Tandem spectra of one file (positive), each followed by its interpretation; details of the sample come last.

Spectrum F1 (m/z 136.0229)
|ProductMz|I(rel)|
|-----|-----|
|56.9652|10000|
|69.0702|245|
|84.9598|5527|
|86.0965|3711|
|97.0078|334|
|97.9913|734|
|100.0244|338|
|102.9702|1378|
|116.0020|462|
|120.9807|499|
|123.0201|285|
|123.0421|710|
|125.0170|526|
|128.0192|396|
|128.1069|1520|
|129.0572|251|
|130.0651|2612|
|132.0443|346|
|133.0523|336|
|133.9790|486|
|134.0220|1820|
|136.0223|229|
Unknown. Elutes at 134 s.

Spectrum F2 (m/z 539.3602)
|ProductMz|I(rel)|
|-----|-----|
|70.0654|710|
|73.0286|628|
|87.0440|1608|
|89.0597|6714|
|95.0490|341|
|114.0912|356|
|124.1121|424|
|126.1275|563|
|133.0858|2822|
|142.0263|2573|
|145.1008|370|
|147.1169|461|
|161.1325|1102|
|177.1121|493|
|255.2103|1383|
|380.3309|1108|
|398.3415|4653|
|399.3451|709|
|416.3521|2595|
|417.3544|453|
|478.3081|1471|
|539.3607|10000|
Mass differences fit C2H8NO4P to 398.3415. Low-mass fragments fit 161.1325 C12H17+, 147.1169 C11H15+, 145.1008 C11H13+, 126.1275 C8H16N+, 124.1121 C8H14N+, 114.0912 C6H12NO+, 95.0490 C6H7O+, 89.0597 C4H9O2+, 87.0440 C4H7O2+, 73.0286 C3H5O2+, 70.0654 C4H8N+. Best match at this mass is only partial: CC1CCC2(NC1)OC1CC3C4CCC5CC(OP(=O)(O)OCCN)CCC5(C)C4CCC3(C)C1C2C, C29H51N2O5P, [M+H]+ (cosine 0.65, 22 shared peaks). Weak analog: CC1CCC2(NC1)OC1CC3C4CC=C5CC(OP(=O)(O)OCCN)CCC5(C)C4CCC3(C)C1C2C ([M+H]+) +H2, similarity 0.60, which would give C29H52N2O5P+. Elutes at 226 s.

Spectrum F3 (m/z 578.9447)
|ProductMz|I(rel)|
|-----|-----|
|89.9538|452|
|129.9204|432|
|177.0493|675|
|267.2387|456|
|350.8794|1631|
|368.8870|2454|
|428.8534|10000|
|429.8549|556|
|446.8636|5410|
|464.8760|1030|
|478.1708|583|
Likely inorganic or metal-containing ion. Confidence 0.80. Elutes at 98 s.

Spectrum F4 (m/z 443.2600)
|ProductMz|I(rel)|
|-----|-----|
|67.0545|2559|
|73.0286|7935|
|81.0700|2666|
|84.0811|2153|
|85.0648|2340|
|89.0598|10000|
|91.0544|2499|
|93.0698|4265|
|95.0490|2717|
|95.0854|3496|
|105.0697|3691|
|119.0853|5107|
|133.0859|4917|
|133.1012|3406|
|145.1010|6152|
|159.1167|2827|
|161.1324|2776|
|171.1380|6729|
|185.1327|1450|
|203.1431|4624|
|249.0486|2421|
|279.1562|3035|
Low-mass fragments fit 171.1380 C10H19O2+, 161.1324 C12H17+, 159.1167 C12H15+, 145.1010 C11H13+, 119.0853 C9H11+, 105.0697 C8H9+, 95.0854 C7H11+, 95.0490 C6H7O+, 93.0698 C7H9+, 91.0544 C7H7+, 89.0598 C4H9O2+, 85.0648 C5H9O+, 84.0811 C5H10N+, 81.0700 C6H9+, 73.0286 C3H5O2+, 67.0545 C5H7+. Formula candidates: C18H39N2O10+ (score 0.09, explains 92%). Elutes at 303 s.

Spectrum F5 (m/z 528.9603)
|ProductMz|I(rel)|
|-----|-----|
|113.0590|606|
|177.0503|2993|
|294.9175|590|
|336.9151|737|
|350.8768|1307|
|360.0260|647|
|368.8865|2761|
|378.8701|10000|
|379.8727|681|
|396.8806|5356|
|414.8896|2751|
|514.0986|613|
Likely inorganic or metal-containing ion. Confidence 0.65. Elutes at 100 s.

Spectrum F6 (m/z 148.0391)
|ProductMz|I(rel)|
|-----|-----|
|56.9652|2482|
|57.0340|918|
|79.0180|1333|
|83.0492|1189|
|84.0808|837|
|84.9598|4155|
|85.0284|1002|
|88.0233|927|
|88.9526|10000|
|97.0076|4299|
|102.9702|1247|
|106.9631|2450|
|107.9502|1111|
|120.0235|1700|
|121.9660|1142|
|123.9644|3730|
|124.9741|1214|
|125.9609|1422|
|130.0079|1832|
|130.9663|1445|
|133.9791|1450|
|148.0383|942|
Ion formula probably C8H6NO2+. The call may need more than this one scan. Much of the strong signal is not assigned to this ion. Elutes at 87 s.

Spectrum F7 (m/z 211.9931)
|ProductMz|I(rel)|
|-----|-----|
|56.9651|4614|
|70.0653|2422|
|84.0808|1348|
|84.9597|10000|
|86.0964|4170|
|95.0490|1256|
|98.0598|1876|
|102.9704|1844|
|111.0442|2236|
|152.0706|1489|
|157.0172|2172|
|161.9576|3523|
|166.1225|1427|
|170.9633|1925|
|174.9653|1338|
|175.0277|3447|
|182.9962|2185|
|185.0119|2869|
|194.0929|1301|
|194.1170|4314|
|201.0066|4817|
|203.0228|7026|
Unknown. Elutes at 87 s.

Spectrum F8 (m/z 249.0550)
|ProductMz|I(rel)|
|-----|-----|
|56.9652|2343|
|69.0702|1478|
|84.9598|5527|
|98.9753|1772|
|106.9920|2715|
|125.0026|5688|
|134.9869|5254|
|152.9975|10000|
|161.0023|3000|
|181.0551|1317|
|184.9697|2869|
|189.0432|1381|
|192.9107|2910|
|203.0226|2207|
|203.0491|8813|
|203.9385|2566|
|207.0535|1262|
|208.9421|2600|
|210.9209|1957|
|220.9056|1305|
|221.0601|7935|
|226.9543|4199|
Likely calcium adduct ion: CaC10H13N2O3+. Confidence 0.69. Elutes at 100 s.

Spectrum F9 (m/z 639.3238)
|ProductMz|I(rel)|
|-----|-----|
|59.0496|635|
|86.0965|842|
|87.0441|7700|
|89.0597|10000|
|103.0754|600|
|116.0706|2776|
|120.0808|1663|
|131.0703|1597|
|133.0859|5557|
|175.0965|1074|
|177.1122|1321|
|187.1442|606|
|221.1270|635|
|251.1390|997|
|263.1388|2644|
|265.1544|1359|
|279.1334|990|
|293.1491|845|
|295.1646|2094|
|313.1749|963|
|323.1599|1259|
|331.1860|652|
Low-mass fragments fit 131.0703 C6H11O3+, 120.0808 C8H10N+, 116.0706 C5H10NO2+, 103.0754 C5H11O2+, 89.0597 C4H9O2+, 87.0441 C4H7O2+, 86.0965 C5H12N+, 59.0496 C3H7O+. Elutes at 184 s.

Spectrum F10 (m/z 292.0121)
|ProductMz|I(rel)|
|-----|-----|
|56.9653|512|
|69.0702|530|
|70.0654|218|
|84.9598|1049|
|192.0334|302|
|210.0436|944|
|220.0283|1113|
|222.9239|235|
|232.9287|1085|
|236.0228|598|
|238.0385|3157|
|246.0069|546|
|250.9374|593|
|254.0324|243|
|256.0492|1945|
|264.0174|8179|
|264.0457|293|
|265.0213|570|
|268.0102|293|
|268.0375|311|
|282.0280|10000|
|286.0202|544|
Likely metal adduct ion. Confidence 0.54. Elutes at 89 s.

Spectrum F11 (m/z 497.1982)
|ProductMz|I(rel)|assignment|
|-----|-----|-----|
|79.0543|502|C6H7+|
|81.0700|575|C6H9+|
|86.0599|504||
|89.0597|1792|C4H9O2+|
|91.0541|1366|C7H7+|
|105.0698|1421|C8H9+|
|117.0696|544|C9H9+|
|131.0855|880|C10H11+|
|133.0861|984||
|133.1011|2546||
|147.0800|546|C10H11O+|
|147.1170|579|C11H15+|
|157.1013|728|C12H13+|
|175.1117|3774|C12H15O+|
|193.1220|540|C12H17O2+|
|235.1326|4946|C14H19O3+|
|243.1586|834|C13H23O4+|
|317.1360|2477|C16H22NaO5+|
|377.1570|5405|C18H26NaO7+|
|417.2570|1036||
|437.1767|4150|C20H30NaO9+|
|497.1979|10000|precursor|
Ion formula probably C22H34NaO11+. Confidence 0.56. Elutes at 271 s.

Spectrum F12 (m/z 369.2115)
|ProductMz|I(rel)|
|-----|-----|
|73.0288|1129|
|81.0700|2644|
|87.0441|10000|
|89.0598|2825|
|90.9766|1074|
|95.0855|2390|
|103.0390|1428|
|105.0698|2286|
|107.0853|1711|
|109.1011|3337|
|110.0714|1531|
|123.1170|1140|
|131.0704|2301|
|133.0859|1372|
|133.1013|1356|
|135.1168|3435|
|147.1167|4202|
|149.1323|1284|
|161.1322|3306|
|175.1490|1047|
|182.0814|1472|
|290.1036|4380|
Low-mass fragments fit 161.1322 C12H17+, 149.1323 C11H17+, 147.1167 C11H15+, 135.1168 C10H15+, 131.0704 C6H11O3+, 123.1170 C9H15+, 110.0714 C5H8N3+, 109.1011 C8H13+, 107.0853 C8H11+, 105.0698 C8H9+, 103.0390 C4H7O3+, 95.0855 C7H11+, 89.0598 C4H9O2+, 87.0441 C4H7O2+, 81.0700 C6H9+, 73.0288 C3H5O2+. Elutes at 170 s.

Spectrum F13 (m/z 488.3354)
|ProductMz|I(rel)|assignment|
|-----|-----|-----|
|68.0498|1400|C4H6N+|
|69.0703|1283|C5H9+|
|73.0287|1549|C3H5O2+|
|81.0700|1316|C6H9+|
|83.0856|533|C6H11+|
|87.0441|1902|C4H7O2+|
|89.0596|3670||
|95.0856|565|C7H11+|
|100.0756|4372|C5H10NO+|
|103.0390|1167|C4H7O3+|
|107.0852|1045|C8H11+|
|114.0549|10000|C5H8NO2+|
|118.0862|1702|C5H12NO2+|
|133.0857|1481||
|147.1165|1076|C11H15+|
|169.1223|505|C10H17O2+|
|171.1378|574|C10H19O2+|
|325.2518|566|C23H33O+|
|371.1169|1829||
|401.1844|1475||
|428.8532|1832||
|443.2102|1288||
Ion formula probably C29H46NO5+. A better scan would help confirm this. Confidence 0.66. Elutes at 304 s.

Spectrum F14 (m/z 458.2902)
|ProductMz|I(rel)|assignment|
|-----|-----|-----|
|71.0494|561|C4H7O+|
|73.0286|1649|C3H5O2+|
|80.0545|395||
|86.0966|277||
|87.0441|1312|C4H7O2+|
|89.0597|5581||
|98.0964|765|C6H12N+|
|102.0674|359||
|103.0389|251||
|115.0753|4087|C6H11O2+|
|131.0701|268||
|133.0858|2854||
|177.1121|900||
|396.2892|457|C26H38NO2+|
|414.3000|8564|C26H40NO3+|
|415.3040|1075||
|447.3470|325||
|458.2901|10000|precursor|
Ion formula probably C27H40NO5+. A better scan would help confirm this. Confidence 0.77. Elutes at 219 s.

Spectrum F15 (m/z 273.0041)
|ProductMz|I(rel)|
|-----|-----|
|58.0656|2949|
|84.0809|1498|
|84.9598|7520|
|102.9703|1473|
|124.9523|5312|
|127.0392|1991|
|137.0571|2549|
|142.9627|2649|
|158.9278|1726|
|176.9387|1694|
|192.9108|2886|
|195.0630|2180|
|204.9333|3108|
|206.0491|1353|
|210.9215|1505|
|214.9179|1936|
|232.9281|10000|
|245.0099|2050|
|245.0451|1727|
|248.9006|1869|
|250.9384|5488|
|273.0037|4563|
Likely inorganic or metal-containing ion. Confidence 0.80. Elutes at 140 s.

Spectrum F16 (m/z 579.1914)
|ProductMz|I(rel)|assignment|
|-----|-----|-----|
|73.0285|524|C3H5O2+|
|81.0699|1071|C6H9+|
|87.0440|1820|C4H7O2+|
|89.0597|5942|C4H9O2+|
|95.0490|1486|C6H7O+|
|131.0852|558|C10H11+|
|133.0856|2942||
|133.1005|529||
|143.0855|1273|C11H11+|
|159.1164|1011|C12H15+|
|177.1114|563|C8H17O4+|
|191.0834|2769||
|194.9250|1105||
|201.1267|1328|C14H17O+|
|301.1555|598||
|357.2776|1077||
|413.2361|542||
|515.1737|3235||
|533.1845|9800|C23H33O14+|
|534.1883|1113||
|551.1956|10000|C23H35O15+|
|552.1995|1179||
Ion formula probably C24H35O16+. Confidence 0.61. Elutes at 283 s.

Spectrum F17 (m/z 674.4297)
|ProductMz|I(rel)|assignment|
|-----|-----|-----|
|67.0545|496|C5H7+|
|73.0287|660|C3H5O2+|
|87.0441|485|C4H7O2+|
|89.0597|2693|C4H9O2+|
|109.1011|669|C8H13+|
|133.0858|1428||
|177.1123|347||
|199.1327|10000|C11H19O3+|
|200.1362|452||
|229.1434|775|C12H21O4+|
|243.1585|222||
Ion C31H64NO14+, likely [M+NH4]+ of C31H60O14; structure open. Confidence 0.76. Elutes at 264 s.

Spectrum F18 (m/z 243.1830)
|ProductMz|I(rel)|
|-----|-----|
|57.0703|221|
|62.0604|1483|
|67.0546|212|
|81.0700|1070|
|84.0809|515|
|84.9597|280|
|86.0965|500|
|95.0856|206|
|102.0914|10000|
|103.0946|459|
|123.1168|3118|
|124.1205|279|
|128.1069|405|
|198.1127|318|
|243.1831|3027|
Low-mass fragments fit 123.1168 C9H15+, 102.0914 C5H12NO+, 86.0965 C5H12N+, 84.0809 C5H10N+, 81.0700 C6H9+, 62.0604 C2H8NO+. Elutes at 145 s.

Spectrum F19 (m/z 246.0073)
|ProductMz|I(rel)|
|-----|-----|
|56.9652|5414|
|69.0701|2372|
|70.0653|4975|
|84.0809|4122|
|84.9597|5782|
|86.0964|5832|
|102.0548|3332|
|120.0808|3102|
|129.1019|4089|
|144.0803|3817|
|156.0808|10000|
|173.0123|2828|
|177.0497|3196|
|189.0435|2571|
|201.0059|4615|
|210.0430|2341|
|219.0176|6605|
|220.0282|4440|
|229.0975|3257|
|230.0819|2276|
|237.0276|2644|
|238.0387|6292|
Likely calcium adduct ion: CaC10H8NO4+. Confidence 0.61. Elutes at 90 s.

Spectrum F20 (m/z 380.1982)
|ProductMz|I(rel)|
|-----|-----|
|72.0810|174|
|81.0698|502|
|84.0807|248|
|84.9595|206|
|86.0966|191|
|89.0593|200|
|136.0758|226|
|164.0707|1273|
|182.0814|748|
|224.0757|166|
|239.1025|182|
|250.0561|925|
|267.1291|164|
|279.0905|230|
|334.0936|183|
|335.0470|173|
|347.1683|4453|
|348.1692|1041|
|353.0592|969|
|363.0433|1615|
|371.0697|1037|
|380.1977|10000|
Low-mass fragments fit 136.0758 C8H10NO+, 84.0807 C5H10N+, 81.0698 C6H9+. Elutes at 136 s.

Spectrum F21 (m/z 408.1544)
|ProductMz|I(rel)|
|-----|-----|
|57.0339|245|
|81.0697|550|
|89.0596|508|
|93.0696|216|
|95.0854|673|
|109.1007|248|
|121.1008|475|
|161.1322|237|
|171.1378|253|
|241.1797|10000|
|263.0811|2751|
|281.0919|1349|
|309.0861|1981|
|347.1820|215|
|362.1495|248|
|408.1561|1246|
The ion is C22H22N3O5+. A better scan would help confirm this. Much of the strong signal is not assigned to this ion. Elutes at 294 s.

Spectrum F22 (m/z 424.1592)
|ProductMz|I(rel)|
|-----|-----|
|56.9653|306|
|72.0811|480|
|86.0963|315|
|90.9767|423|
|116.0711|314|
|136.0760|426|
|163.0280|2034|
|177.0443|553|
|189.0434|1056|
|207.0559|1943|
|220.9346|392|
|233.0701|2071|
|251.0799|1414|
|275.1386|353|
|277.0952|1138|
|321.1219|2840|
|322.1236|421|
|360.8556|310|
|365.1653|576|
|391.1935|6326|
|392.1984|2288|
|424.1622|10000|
Low-mass fragments fit 136.0760 C8H10NO+, 72.0811 C4H10N+. Elutes at 149 s.

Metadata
Species: Homo sapiens
Mass spectrometer: Q Exactive
Study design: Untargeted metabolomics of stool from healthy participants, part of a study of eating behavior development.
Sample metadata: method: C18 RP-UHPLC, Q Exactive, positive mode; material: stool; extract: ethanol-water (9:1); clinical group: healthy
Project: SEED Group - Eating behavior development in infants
Keywords: Metabolomics
